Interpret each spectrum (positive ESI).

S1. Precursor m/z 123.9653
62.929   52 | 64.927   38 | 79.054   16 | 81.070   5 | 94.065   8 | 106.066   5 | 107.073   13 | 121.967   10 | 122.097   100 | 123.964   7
No confident formula. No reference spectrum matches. Elutes at 54.8 min.

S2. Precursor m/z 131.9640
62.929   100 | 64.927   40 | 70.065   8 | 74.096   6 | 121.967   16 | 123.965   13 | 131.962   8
Reads as inorganic or metal-containing ion. Elutes at 54.8 min.

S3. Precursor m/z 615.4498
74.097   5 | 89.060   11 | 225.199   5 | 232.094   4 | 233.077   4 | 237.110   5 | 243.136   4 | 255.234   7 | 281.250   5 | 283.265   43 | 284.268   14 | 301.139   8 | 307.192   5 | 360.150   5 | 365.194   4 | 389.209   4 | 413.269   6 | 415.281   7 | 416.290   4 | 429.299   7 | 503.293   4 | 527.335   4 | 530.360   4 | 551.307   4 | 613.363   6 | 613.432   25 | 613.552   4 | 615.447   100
Low-mass fragments fit 89.060 C4H9O2+, 74.097 C4H12N+. No confident formula. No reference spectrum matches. Elutes at 54.9 min.

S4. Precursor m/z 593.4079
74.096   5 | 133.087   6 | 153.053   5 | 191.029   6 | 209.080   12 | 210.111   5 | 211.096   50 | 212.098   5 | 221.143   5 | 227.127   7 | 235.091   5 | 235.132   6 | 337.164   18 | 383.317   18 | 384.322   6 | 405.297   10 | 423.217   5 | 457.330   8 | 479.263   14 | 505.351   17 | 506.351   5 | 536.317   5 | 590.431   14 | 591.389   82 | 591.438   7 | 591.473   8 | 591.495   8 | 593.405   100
Low-mass fragments fit 133.087 C6H13O3+, 74.096 C4H12N+. No confident formula. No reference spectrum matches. Elutes at 54.8 min.

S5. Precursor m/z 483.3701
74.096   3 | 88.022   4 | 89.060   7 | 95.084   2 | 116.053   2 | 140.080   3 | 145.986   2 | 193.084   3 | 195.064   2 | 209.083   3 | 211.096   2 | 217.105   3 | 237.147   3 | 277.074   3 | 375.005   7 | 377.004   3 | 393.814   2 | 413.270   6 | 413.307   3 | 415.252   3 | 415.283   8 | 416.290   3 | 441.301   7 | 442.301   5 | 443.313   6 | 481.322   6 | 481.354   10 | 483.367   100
Low-mass fragments fit 89.060 C4H9O2+, 74.096 C4H12N+. No confident formula. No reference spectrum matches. Elutes at 54.8 min.

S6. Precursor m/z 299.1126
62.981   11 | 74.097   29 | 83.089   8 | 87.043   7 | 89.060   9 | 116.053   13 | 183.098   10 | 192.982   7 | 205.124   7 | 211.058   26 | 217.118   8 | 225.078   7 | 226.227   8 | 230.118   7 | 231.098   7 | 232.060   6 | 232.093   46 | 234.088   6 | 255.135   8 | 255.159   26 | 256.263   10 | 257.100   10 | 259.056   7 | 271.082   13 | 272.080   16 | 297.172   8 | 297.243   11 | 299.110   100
Mass differences fit C2H4 to 271.082. Low-mass fragments fit 89.060 C4H9O2+, 74.097 C4H12N+. No confident formula. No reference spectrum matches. Elutes at 55.0 min.

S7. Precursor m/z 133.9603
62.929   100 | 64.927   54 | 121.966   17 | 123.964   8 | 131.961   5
Reads as inorganic or metal-containing ion. Elutes at 54.7 min.

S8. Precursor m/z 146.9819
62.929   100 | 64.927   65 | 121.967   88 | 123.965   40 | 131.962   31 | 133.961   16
Reads as inorganic or metal-containing ion. Elutes at 54.8 min.

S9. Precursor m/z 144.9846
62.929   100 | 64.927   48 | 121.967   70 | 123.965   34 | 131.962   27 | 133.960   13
Reads as inorganic or metal-containing ion. Elutes at 54.8 min.

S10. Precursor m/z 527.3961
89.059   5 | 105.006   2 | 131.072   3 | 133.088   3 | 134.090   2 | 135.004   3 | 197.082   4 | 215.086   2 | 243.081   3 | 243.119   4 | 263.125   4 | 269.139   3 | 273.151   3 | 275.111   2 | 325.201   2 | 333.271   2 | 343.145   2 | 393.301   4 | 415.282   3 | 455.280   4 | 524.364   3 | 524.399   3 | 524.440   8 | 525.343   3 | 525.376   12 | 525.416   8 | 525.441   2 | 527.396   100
Low-mass fragments fit 131.072 C6H11O3+, 89.059 C4H9O2+. No confident formula. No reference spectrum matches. Elutes at 54.9 min.

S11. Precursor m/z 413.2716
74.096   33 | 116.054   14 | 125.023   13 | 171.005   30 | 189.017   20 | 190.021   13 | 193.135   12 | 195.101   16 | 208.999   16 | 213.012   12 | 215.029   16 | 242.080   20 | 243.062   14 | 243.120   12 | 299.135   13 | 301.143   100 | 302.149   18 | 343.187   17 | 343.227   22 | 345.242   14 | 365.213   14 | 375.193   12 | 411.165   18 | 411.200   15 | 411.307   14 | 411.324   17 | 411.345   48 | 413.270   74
Low-mass fragments fit 74.096 C4H12N+. No confident formula. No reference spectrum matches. Elutes at 54.8 min.

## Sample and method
MS platform: maXis
Study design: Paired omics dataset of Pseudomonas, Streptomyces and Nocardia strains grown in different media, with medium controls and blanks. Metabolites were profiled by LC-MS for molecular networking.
Run type: blank
Dataset: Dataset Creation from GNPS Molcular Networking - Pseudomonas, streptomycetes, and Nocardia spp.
